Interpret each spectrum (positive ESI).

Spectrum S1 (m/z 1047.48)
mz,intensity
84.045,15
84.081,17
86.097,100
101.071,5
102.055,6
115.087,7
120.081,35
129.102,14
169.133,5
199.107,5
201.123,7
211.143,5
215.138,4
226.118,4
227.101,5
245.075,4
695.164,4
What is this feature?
Fragments with one fitting formula: 120.081 C8H10N+, 115.087 C5H11N2O+, 102.055 C4H8NO2+, 101.071 C4H9N2O+, 86.097 C5H12N+, 84.081 C5H10N+, 84.045 C4H6NO+. Possible markers: 120.081 (phenylalanine immonium), 86.097 (leucine or isoleucine immonium), 84.081 (lysine or pipecolate immonium). Formula: undetermined. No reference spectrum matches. RT = 10.3 min

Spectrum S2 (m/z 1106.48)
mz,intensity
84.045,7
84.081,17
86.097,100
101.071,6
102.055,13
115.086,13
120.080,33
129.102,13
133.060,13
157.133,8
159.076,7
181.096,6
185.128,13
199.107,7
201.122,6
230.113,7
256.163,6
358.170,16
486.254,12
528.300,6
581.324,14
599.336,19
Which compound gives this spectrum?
Fragments with one fitting formula: 120.080 C8H10N+, 115.086 C5H11N2O+, 102.055 C4H8NO2+, 101.071 C4H9N2O+, 86.097 C5H12N+, 84.081 C5H10N+, 84.045 C4H6NO+. Possible markers: 120.080 (phenylalanine immonium), 86.097 (leucine or isoleucine immonium), 84.081 (lysine or pipecolate immonium). Formula: undetermined. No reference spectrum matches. RT = 10.3 min

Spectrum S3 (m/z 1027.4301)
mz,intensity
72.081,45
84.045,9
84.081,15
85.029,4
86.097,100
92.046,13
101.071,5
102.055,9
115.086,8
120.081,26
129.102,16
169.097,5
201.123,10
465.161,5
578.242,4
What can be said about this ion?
Fragments with one fitting formula: 120.081 C8H10N+, 102.055 C4H8NO2+, 86.097 C5H12N+, 84.081 C5H10N+, 84.045 C4H6NO+, 72.081 C4H10N+. Possible markers: 120.081 (phenylalanine immonium), 86.097 (leucine or isoleucine immonium). Formula: undetermined. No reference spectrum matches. RT = 10.3 min

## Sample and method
Source: Nostoc punctiforme
Instrument: Q Exactive
Preparation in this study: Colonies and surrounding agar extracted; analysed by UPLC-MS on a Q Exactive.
Extract: agar surrounding colonies
Strain: ATCC 29133 (PCC 73102)
Genotype: wild type
Project: Nostoc punctiforme ATCC 29133
Accession: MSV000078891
